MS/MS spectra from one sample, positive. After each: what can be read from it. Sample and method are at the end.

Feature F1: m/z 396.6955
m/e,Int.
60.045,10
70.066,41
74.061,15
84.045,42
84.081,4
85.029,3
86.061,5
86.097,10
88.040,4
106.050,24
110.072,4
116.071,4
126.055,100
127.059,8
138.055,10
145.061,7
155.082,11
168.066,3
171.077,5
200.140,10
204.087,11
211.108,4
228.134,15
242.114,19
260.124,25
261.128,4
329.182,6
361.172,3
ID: Fragments with one fitting formula: 171.077 C7H11N2O3+, 145.061 C5H9N2O3+, 106.050 C3H8NO3+, 86.097 C5H12N+, 84.045 C4H6NO+, 74.061 C3H8NO+, 70.066 C4H8N+, 60.045 C2H6NO+. Commonly read as 84.045 (glutamate or glutamine fragment), 70.066 (proline immonium), though other structures fit. No formula scored well. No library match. Retention time: 455 s.

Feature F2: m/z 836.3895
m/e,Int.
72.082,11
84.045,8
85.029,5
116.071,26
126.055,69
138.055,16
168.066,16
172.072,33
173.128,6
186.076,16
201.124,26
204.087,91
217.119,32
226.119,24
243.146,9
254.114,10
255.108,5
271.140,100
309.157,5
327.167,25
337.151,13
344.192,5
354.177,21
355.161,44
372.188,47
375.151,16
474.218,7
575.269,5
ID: Fragments with one fitting formula: 172.072 C6H10N3O3+, 116.071 C5H10NO2+, 84.045 C4H6NO+, 72.082 C4H10N+. No formula scored well. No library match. Retention time: 437 s.

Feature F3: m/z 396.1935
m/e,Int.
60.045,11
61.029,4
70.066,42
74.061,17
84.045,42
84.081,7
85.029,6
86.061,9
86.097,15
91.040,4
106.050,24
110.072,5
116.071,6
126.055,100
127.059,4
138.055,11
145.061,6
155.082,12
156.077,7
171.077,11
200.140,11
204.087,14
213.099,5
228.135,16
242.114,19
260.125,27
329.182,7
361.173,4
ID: Fragments with one fitting formula: 171.077 C7H11N2O3+, 156.077 C6H10N3O2+, 145.061 C5H9N2O3+, 116.071 C5H10NO2+, 106.050 C3H8NO3+, 86.097 C5H12N+, 86.061 C4H8NO+, 85.029 C4H5O2+, 84.081 C5H10N+, 84.045 C4H6NO+, 74.061 C3H8NO+, 70.066 C4H8N+, 60.045 C2H6NO+. Commonly read as 84.045 (glutamate or glutamine fragment), 70.066 (proline immonium), though other structures fit. No formula scored well. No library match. Retention time: 454 s.

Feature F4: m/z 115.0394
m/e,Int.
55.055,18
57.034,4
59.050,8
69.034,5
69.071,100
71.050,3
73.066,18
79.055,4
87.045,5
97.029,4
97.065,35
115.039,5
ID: Ion formula probably C5H7O3+. The call may need more than this one scan. Much of the strong signal is not assigned to this ion. Retention time: 457 s.

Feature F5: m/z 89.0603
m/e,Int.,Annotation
61.029,100,C2H5O2+ loss of C2H4
71.050,10,C4H7O+ loss of H2O
72.045,67,
89.060,8,C4H9O2+ (precursor)
ID: Likely formula C4H8O2 ([M+H]+, ion C4H9O2+). Retention time: 455 s.
Ranked candidates for C4H8O2 [M+H]+: Ethyl acetate, CCOC(C)=O: 0.24; 4-Hydroxy-2-butanone, CC(=O)CCO: 0.06; Acetoin, CC(=O)C(C)O: 0.04; something else: 0.66

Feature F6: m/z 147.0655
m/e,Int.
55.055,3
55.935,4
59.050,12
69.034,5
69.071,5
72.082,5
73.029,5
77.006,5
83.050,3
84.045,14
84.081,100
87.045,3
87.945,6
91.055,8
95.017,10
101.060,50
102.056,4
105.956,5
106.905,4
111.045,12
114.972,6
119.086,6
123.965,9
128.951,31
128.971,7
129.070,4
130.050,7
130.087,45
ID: Precursor loses 2 H2O to 111.045, CH2O2 to 101.060. Fragments with one fitting formula: 101.060 C5H9O2+, 84.081 C5H10N+, 84.045 C4H6NO+, 69.034 C4H5O+, 59.050 C3H7O+. Commonly read as 84.081 (lysine or pipecolate immonium), though other structures fit. No formula scored well. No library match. Retention time: 444 s.

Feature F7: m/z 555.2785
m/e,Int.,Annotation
70.066,32,C4H8N+
86.097,14,C5H12N+
87.056,6,C3H7N2O+
116.071,13,C5H10NO2+
167.082,5,C8H11N2O2+
183.150,3,
184.108,3,
212.103,4,
213.124,100,C10H17N2O3+
229.119,6,C10H17N2O4+
293.114,13,C14H17N2O5+
310.104,8,C13H16N3O6+
310.140,4,C14H20N3O5+
338.099,5,C14H16N3O7+
ID: Likely formula C24H38N6O9 ([M+H]+, ion C24H39N6O9+). Retention time: 449 s.

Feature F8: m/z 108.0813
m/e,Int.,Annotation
56.966,4,
67.055,20,C5H7+ loss of C2H3N
71.930,31,
72.938,23,
79.018,4,
79.055,21,C6H7+ loss of CH3N
80.050,4,
80.058,8,
81.034,28,
81.071,100,C6H9+ loss of HCN
87.005,6,
88.005,12,
89.940,36,
90.948,8,
97.010,3,
108.081,20,C7H10N+ (precursor)
ID: Ion formula probably C7H10N+. The call may need more than this one scan. Retention time: 458 s.

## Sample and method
Source: Mus musculus
Mass spectrometer: Q-Exactive
Preparation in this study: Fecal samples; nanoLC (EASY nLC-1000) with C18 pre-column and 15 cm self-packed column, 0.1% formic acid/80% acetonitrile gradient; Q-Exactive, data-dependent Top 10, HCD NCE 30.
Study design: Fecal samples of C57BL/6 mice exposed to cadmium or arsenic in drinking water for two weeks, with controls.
Time: 2 weeks exposure
Material: feces
Method: nanoLC Q-Exactive positive DDA
Medium: drinking water
Strain: C57BL/6
Project: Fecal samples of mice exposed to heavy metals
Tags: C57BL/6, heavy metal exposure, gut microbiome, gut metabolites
